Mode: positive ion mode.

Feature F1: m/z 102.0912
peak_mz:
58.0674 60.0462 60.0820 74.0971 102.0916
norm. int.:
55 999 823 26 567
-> Tentative composition C5H12NO+. RT 9.5 min.

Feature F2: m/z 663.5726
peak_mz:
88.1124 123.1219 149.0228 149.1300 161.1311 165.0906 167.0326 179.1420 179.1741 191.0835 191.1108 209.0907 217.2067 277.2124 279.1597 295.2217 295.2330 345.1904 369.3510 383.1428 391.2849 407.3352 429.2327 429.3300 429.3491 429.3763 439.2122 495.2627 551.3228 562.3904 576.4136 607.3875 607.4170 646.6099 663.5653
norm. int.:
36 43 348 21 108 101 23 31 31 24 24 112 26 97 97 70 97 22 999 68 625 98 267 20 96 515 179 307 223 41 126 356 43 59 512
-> C45H75O3+; most likely C45H74O3 as [M+H]+. No structure assigned. RT 9.5 min.

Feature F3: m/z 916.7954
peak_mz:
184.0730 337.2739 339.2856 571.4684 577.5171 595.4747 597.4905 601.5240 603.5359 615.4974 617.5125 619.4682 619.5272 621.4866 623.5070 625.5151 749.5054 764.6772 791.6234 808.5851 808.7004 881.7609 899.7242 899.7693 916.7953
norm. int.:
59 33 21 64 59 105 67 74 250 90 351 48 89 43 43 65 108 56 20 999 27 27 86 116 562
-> Mass differences fit NH3 to 899.7693. Tentative composition C57H106NO7+. RT 9.7 min.

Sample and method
Sample origin: Mus musculus
This injection: time: 10 months; material: plasma; treatment: maternal Mediterranean diet plus BPA
Study: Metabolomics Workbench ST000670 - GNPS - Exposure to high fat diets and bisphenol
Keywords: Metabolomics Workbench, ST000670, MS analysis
